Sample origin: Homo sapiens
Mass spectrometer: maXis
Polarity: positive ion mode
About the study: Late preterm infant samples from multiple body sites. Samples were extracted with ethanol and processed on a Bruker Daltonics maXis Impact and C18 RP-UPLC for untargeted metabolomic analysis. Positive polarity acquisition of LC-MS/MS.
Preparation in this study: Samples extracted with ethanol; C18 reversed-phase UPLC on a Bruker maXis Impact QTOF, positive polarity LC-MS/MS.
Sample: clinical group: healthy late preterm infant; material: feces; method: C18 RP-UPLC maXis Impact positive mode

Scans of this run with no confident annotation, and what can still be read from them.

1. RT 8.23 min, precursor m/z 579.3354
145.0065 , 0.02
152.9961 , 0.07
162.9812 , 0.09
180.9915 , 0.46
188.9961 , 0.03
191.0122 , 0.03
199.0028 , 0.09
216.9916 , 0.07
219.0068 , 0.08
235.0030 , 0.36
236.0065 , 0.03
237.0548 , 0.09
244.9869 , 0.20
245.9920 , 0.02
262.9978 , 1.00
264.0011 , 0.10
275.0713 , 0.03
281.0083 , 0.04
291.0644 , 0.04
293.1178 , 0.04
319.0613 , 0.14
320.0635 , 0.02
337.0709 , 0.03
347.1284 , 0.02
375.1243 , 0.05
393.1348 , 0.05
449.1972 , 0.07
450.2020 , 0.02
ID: Best ion formula, uncertain: C28H52O10P+. This scan alone may not settle the call.

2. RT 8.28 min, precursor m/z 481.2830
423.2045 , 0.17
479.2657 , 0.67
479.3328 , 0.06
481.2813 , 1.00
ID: Best ion formula, uncertain: C32H37N2O2+. This scan alone may not settle the call.

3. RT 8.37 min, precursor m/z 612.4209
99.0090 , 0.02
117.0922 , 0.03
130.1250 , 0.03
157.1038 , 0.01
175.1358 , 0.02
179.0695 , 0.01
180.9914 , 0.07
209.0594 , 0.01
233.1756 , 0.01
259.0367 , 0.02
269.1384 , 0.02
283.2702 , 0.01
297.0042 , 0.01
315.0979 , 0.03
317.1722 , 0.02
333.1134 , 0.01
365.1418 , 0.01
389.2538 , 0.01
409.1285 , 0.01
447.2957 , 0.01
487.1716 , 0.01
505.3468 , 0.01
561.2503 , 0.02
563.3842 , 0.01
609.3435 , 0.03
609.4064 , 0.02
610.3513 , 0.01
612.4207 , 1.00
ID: Fragments with one fitting formula: 117.0922 C6H13O2+, 99.0090 C4H3O3+. No confident formula. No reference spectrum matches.

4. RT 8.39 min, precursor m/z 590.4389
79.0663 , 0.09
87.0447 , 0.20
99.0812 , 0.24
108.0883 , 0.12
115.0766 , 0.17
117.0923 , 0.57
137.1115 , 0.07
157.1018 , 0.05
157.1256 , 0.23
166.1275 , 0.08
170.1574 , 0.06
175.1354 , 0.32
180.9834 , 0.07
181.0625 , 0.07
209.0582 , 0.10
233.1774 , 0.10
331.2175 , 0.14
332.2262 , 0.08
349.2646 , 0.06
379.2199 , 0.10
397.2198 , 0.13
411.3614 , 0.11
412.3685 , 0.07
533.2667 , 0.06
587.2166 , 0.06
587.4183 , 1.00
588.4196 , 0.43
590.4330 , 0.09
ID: Fragments with one fitting formula: 157.1018 C12H13+, 117.0923 C6H13O2+, 115.0766 C6H11O2+, 87.0447 C4H7O2+. No confident formula. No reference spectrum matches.

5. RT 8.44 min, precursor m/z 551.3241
331.2238 , 0.01
340.3242 , 0.01
393.1931 , 0.01
395.2036 , 0.01 "C25H28FO3+ (loss of C8H16N2O)"
421.1843 , 0.01 "C26H26FO4+ (loss of C7H18N2)"
449.2549 , 0.08
450.2616 , 0.02
451.2718 , 0.05
452.2770 , 0.01
477.1534 , 0.01
477.2493 , 0.10
478.2532 , 0.02
479.2522 , 0.01
493.2390 , 0.01
495.2620 , 0.05 "C29H36FN2O4+ (loss of C4H8)"
496.2615 , 0.01
549.3060 , 0.03
549.3975 , 0.01
551.3237 , 1.00 "C33H44FN2O4+ precursor"
ID: Best ion formula, uncertain: C33H44FN2O4+. This scan alone may not settle the call.
Chance of each structure for C33H43FN2O4 [M+H]+: 27% Cc1nc2c(cc(C3CCC(C)(C)CC3)n2C)c(-c2cc(F)c3c(c2C)CCCO3)c1C(OC(C)(C)C)C(=O)O; 73% none of these

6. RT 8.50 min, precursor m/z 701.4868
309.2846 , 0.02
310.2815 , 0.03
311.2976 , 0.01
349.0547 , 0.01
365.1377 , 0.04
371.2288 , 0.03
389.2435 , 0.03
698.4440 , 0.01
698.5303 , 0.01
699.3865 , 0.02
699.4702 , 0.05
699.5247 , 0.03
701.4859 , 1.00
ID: Best ion formula, uncertain: C36H70NaO11+. This scan alone may not settle the call.

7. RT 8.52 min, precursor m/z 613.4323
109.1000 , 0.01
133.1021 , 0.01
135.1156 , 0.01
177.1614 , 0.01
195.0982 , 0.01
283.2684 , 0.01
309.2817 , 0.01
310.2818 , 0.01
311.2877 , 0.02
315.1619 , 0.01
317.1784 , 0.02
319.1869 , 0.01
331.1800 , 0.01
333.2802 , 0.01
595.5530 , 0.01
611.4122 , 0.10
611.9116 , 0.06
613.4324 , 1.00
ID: Best ion formula, uncertain: C32H62NaO9+. Another ion of the same compound would help confirm this.

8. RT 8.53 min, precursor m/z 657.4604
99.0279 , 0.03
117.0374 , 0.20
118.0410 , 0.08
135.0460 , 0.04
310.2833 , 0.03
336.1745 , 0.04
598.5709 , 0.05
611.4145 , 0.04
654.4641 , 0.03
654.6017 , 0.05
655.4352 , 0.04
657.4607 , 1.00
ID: Best ion formula, uncertain: C34H66NaO10+. This scan alone may not settle the call.

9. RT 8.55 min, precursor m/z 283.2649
69.0729 , 0.23
71.0876 , 0.22
79.0557 , 0.56 "C6H7+"
81.0708 , 0.42 "C6H9+"
83.0862 , 0.48 "C6H11+"
88.0759 , 0.20
93.0710 , 0.47 "C7H9+ (loss of C11H26O2)"
95.0859 , 0.77 "C7H11+ (loss of C11H24O2)"
97.0661 , 0.78 "C6H9O+ (loss of C12H26O)"
97.1017 , 0.58 "C7H13+ (loss of C11H22O2)"
99.0830 , 0.14
102.0918 , 0.37
107.0865 , 0.74 "C8H11+ (loss of C10H24O2)"
109.1018 , 0.46 "C8H13+ (loss of C10H22O2)"
111.0812 , 0.32 "C7H11O+ (loss of C11H24O)"
111.1149 , 0.16
116.1070 , 0.31
121.1033 , 0.74
125.0957 , 0.23 "C8H13O+ (loss of C10H22O)"
135.1171 , 1.00 "C10H15+ (loss of C8H20O2)"
136.1221 , 0.15
139.1102 , 0.22
149.1326 , 0.60 "C11H17+ (loss of C7H18O2)"
153.1299 , 0.17
163.1499 , 0.34
177.1682 , 0.21
191.1837 , 0.16
247.2397 , 0.17
ID: C18H35O2+; most likely C18H34O2 as [M+H]+. No structure assigned.

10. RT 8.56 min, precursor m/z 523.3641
107.0874 , 0.02
109.1005 , 0.02 "C8H13+"
137.0989 , 0.02
147.1197 , 0.02
159.1216 , 0.01
175.1500 , 0.01
203.1799 , 0.03 "C15H23+"
209.0781 , 0.04 "C9H14NaO4+"
211.0952 , 0.23
212.1040 , 0.02
213.1713 , 0.02
217.1579 , 0.01
267.1220 , 0.02
309.2798 , 0.21 "C20H37O2+"
310.2861 , 0.08
313.2754 , 0.16 "C19H37O3+"
314.2790 , 0.04
341.3014 , 0.02
405.3225 , 0.01 "C22H45O6+ (loss of C6H7NaO)"
465.3488 , 0.02
521.2875 , 0.02
521.3468 , 0.10
523.3643 , 1.00 "C28H52NaO7+ precursor"
ID: Best ion formula, uncertain: C28H52NaO7+.

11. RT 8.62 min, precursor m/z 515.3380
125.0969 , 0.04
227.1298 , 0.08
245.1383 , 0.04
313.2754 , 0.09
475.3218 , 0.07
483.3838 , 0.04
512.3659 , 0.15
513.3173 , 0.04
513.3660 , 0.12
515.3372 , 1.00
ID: Best ion formula, uncertain: C29H48NaO6+. Another ion of the same compound would help confirm this.

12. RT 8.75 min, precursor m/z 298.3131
83.0879 , 0.05
84.0815 , 0.08 "C5H10N+"
102.0947 , 0.03
116.1060 , 0.03 "C6H14NO+ (loss of C13H26)"
238.2563 , 0.05
256.2640 , 0.74 "C16H34NO+ (loss of C3H6)"
257.2690 , 0.14
298.3125 , 1.00 "C19H40NO+ precursor"
ID: C19H40NO+; most likely C19H39NO as [M+H]+. No structure assigned.

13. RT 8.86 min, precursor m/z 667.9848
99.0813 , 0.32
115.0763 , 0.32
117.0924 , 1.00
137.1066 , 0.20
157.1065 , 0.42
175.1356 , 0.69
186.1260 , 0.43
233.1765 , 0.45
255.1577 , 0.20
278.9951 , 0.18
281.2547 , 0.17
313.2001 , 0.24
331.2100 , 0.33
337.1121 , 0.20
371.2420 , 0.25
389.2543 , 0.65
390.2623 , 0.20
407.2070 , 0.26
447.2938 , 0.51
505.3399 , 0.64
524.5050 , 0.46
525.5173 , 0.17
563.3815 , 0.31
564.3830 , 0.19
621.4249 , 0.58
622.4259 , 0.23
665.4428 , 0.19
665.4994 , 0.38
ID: Fragments with one fitting formula: 117.0924 C6H13O2+, 115.0763 C6H11O2+. No confident formula. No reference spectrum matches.

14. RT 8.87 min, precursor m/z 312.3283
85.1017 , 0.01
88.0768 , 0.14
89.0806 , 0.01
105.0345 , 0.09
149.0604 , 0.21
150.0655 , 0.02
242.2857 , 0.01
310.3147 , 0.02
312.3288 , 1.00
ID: Composition C20H42NO+; not identified further. This scan alone may not settle the call.

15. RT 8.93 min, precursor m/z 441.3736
95.0866 , 0.03 "C7H11+"
107.0858 , 0.01 "C8H11+"
109.1012 , 0.03 "C8H13+"
119.0866 , 0.02 "C9H11+"
121.1007 , 0.02 "C9H13+"
123.1178 , 0.02 "C9H15+"
133.1014 , 0.02 "C10H13+"
135.1173 , 0.04 "C10H15+"
137.1340 , 0.02 "C10H17+"
147.1176 , 0.02 "C11H15+"
149.0962 , 0.06 "C10H13O+"
149.1333 , 0.03 "C11H17+"
159.1184 , 0.02 "C12H15+"
161.1333 , 0.02 "C12H17+"
173.1337 , 0.01 "C13H17+"
175.1485 , 0.02 "C13H19+"
177.1648 , 0.03 "C13H21+"
189.1635 , 0.04 "C14H21+"
191.1800 , 0.02 "C14H23+"
233.1900 , 0.04 "C16H25O+"
235.1701 , 0.04 "C15H23O2+"
269.2264 , 0.01 "C20H29+ (loss of C10H20O2)"
287.2378 , 0.10 "C20H31O+ (loss of C10H18O)"
288.2426 , 0.02
423.3617 , 0.03 "C30H47O+ (loss of H2O)"
438.3446 , 0.05
439.3495 , 0.02
441.3741 , 1.00 "C30H49O2+ precursor"
ID: C30H49O2+; most likely C30H48O2 as [M+H]+. No structure assigned. This scan alone may not settle the call.
Chance of each structure for C30H48O2 [M+H]+: 12% 11-oxo-alpha-amyrin, CC1CCC2(C)CCC3(C)C(=CC(=O)C4C5(C)CCC(O)C(C)(C)C5CCC43C)C2C1C; 10% 11-oxo-beta-amyrin, CC1(C)CCC2(C)CCC3(C)C(=CC(=O)C4C5(C)CCC(O)C(C)(C)C5CCC43C)C2C1; 78% none of these

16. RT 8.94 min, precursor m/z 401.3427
81.0701 , 0.07 "C6H9+"
95.0871 , 0.21
107.0848 , 0.07 "C8H11+"
109.1005 , 0.09 "C8H13+"
119.0858 , 0.05 "C9H11+"
121.1017 , 0.08 "C9H13+"
123.1168 , 0.05 "C9H15+"
131.0855 , 0.04 "C10H11+"
133.1005 , 0.06 "C10H13+"
135.1174 , 0.10 "C10H15+"
145.1017 , 0.08 "C11H13+"
147.1174 , 0.06 "C11H15+"
149.0962 , 0.05 "C10H13O+"
157.1000 , 0.09
159.1181 , 0.09 "C12H15+"
161.0969 , 0.06 "C11H13O+"
163.1120 , 0.04 "C11H15O+"
163.1486 , 0.06 "C12H19+"
173.1312 , 0.05
175.1124 , 0.23 "C12H15O+"
219.2142 , 0.06
229.1593 , 0.06 "C16H21O+ (loss of C11H24O)"
341.2836 , 0.05 "C24H37O+ (loss of C3H8O)"
365.3216 , 0.16 "C27H41+ (loss of 2 H2O)"
383.3326 , 0.28 "C27H43O+ (loss of H2O)"
384.3347 , 0.10
399.3120 , 0.07
401.3415 , 1.00 "C27H45O2+ precursor"
ID: C27H45O2+; most likely C27H44O2 as [M+H]+. No structure assigned. Likely class: Steroids and steroid derivatives.
Chance of each structure for C27H44O2 [M+H]+: 48% 7-Oxocholesterol, CC(C)CCCC(C)C1CCC2C3C(=O)C=C4CC(O)CCC4(C)C3CCC12C; 15% 5.alpha.Cholest-7-ene-3.beta.ol-6-one, CC(C)CCCC(C)C1CCC2C3=CC(=O)C4CC(O)CCC4(C)C3CCC21C; 8% alfacalcidol, C=C1C(=CC=C2CCCC3(C)C2CCC3C(C)CCCC(C)C)CC(O)CC1O; 6% CCCCCCCCC1CCC2C3C(=O)C=C4CC(O)CCC4(C)C3CCC12C; 5% CC(C)CCCC(C)C1CCC2C3CC(=O)C4C(=O)CCCC4(C)C3CCC12C; 18% none of these

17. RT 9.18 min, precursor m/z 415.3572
83.0848 , 0.04 "C6H11+"
95.0849 , 0.10 "C7H11+"
96.0921 , 0.04
107.0850 , 0.07 "C8H11+"
109.0998 , 0.08
121.1009 , 0.05 "C9H13+"
123.1150 , 0.06
131.0871 , 0.05 "C10H11+"
133.1002 , 0.08 "C10H13+"
135.1170 , 0.06 "C10H15+"
145.1003 , 0.07 "C11H13+"
147.1154 , 0.09
149.0970 , 0.05 "C10H13O+"
159.1168 , 0.08 "C12H15+"
161.0930 , 0.05
173.1334 , 0.07 "C13H17+"
175.1108 , 0.21 "C12H15O+"
199.1488 , 0.05 "C15H19+"
225.1668 , 0.04
253.1931 , 0.07
271.2032 , 0.05
289.2552 , 0.04 "C20H33O+ (loss of C8H14O)"
317.2820 , 0.04 "C22H37O+ (loss of C6H10O)"
379.3344 , 0.08 "C28H43+ (loss of 2 H2O)"
380.3403 , 0.04
397.3441 , 0.25 "C28H45O+ (loss of H2O)"
398.3483 , 0.06
415.3561 , 1.00 "C28H47O2+ precursor"
ID: C28H47O2+; most likely C28H46O2 as [M+H]+. No structure assigned. Likely class: Steroids and steroid derivatives.
Chance of each structure for C28H46O2 [M+H]+: 9% CCC(CCCC1CCC2C3C(=O)C=C4CC(O)CCC4(C)C3CCC12C)C(C)C; 7% C=C1C(=CC=C2CCCC3(C)C2CCC3C(C)CCC(C)C(C)C)CC(O)CC1O; 7% 7-Ketocampesterol, CC(C)C(C)CCC(C)C1CCC2C3C(=O)C=C4CC(O)CCC4(C)C3CCC12C; 5% CCC(C)CCCC(C)C1CCC2C3C(O)C=C4CC(=O)CCC4(C)C3CCC12C; 5% CC(CCCC(C)(C)C)C1CCC2C3C(=O)C=C4CC(O)CCC4(C)C3CCC12C; 67% none of these

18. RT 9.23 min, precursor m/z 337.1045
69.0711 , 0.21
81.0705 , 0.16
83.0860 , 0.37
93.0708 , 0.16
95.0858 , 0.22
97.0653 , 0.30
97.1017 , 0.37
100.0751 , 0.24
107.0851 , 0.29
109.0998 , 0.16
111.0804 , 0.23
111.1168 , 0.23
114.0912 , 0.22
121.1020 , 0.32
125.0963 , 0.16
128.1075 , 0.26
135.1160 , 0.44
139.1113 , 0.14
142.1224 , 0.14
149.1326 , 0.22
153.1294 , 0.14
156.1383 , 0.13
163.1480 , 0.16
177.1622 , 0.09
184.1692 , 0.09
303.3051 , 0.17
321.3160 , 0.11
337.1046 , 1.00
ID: Best ion formula, uncertain: C18H18NaO5+. This scan alone may not settle the call.

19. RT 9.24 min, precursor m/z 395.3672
81.0700 , 0.22 "C6H9+"
93.0701 , 0.12 "C7H9+"
95.0860 , 0.23 "C7H11+"
105.0698 , 0.21 "C8H9+"
107.0853 , 0.22 "C8H11+"
109.1010 , 0.16 "C8H13+"
117.0696 , 0.16 "C9H9+"
119.0858 , 0.15 "C9H11+"
121.1016 , 0.13 "C9H13+"
123.1174 , 0.14 "C9H15+"
131.0855 , 0.30 "C10H11+"
133.1015 , 0.54 "C10H13+"
135.1169 , 0.20 "C10H15+"
143.0850 , 0.12 "C11H11+"
145.1011 , 1.00 "C11H13+"
146.1051 , 0.14
147.1164 , 0.57 "C11H15+"
157.1015 , 0.26 "C12H13+"
159.1168 , 0.93 "C12H15+"
160.1196 , 0.11
161.1323 , 0.25 "C12H17+"
171.1163 , 0.10 "C13H15+"
173.1327 , 0.25 "C13H17+"
185.1333 , 0.13 "C14H17+"
199.1484 , 0.22 "C15H19+ (loss of C14H28)"
213.1639 , 0.19 "C16H21+ (loss of C13H26)"
255.2106 , 0.13 "C19H27+ (loss of C10H20)"
395.3676 , 0.90 "C29H47+ precursor"
ID: Best ion formula, uncertain: C29H47+. Likely class: Steroids and steroid derivatives.
Chance of each structure: 19% Ikshusterol, CCC(CCC(C)C1CCC2C3C(O)C=C4CC(O)CCC4(C)C3CCC12C)C(C)C as [M+H-2H2O]+; 4% Stigmast-4-ene-3,6-diol, CCC(CCC(C)C1CCC2C3CC(O)C4=CC(O)CCC4(C)C3CCC12C)C(C)C as [M+H-2H2O]+; 4% CCC(CCC(C)C1CCC2C3C=CC4=CC=CCC4(C)C3CCC12C)C(C)C as [M+H]+; 73% none of these
